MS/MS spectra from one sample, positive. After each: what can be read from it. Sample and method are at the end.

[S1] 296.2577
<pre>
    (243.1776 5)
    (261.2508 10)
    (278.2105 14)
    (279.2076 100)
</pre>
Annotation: Ion formula C18H34NO2+; adduct and structure open. This scan alone may not settle the call. Much of the strong signal is not assigned to this ion. RT = 691 s

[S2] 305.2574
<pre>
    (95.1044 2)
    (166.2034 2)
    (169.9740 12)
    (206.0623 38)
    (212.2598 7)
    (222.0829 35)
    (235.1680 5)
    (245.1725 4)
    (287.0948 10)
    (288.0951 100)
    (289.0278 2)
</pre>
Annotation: Ion formula C19H33N2O+; adduct and structure open. This scan alone may not settle the call. RT = 690 s

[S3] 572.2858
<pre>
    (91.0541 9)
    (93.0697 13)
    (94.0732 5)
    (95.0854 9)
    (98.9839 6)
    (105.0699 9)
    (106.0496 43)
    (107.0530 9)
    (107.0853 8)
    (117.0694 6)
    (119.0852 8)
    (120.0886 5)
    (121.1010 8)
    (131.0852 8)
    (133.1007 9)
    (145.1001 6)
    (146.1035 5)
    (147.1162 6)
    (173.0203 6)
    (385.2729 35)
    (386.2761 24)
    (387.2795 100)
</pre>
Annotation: By mass alone: 147.1162 C11H15+, 145.1001 C11H13+, 133.1007 C10H13+, 131.0852 C10H11+, 121.1010 C9H13+, 119.0852 C9H11+, 117.0694 C9H9+, 107.0853 C8H11+, 106.0496 C3H8NO3+, 105.0699 C8H9+, 95.0854 C7H11+, 93.0697 C7H9+, 91.0541 C7H7+. RT = 704 s

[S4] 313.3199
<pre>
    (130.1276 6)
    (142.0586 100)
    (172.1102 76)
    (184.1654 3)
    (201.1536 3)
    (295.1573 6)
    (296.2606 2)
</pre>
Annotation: Ion formula C19H41N2O+; adduct and structure open. This scan alone may not settle the call. RT = 685 s

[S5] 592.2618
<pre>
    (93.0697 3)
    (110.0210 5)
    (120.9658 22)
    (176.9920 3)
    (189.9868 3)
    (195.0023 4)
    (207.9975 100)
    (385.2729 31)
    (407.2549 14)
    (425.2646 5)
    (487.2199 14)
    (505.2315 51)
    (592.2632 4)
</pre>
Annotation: Likely the lipid LPS 22:6 (C28H44NO9P, [M+Na]+). RT = 698 s.
Assigned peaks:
- 592.2632 = precursor
- 487.2199 = C25H37NaO6P+
- 385.2729 = C25H37O3+
- 207.9975 = C3H8NNaO6P+
- 195.0023 = C3H9NaO6P+
- 110.0210 = C3H5NNaO2+

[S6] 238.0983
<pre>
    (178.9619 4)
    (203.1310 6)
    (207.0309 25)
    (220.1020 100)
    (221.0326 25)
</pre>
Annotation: Ion formula C13H17ClNO+; adduct and structure open. This scan alone may not settle the call. Much of the strong signal is not assigned to this ion. RT = 708 s

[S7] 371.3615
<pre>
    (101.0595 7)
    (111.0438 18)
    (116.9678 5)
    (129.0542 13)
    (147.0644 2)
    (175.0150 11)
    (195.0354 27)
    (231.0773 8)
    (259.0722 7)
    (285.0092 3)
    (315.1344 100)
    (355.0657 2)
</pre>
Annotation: By mass alone: 111.0438 C6H7O2+, 101.0595 C5H9O2+. RT = 688 s

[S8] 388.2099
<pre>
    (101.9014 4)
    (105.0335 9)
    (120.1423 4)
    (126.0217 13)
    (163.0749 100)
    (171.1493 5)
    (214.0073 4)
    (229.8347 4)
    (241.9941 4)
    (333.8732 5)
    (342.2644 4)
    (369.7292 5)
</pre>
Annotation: Ion formula C22H30NO5+; adduct and structure open. This scan alone may not settle the call. RT = 703 s.
Assigned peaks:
- 163.0749 = C10H11O2+
- 105.0335 = C7H5O+

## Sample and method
Organism or sample type: Mus musculus
Acquired on: LTQ Orbitrap Velos
This injection: material: brain cortex; extract: MPLEx chloroform/methanol, lipid phase; treatment: West Nile virus E218A mutant; time: 2 days; method: LC-MS/MS lipidomics, positive mode, C18 150 mm; strain: C57BL/6J
Project: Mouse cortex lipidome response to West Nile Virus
